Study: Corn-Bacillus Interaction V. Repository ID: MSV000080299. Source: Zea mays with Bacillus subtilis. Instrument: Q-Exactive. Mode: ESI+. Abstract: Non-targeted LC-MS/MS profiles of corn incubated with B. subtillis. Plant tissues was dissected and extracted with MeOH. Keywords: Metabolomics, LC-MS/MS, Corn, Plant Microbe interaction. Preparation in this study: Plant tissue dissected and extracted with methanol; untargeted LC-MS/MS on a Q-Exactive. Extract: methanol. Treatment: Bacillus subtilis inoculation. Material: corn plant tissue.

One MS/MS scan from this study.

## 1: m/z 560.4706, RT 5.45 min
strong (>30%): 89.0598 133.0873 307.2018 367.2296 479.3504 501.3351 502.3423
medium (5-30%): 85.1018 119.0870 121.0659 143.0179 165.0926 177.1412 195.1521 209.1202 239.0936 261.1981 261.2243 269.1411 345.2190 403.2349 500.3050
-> Ion formula probably C32H66NO4S+. A better scan would help confirm this. Much of the strong signal is not assigned to this ion.
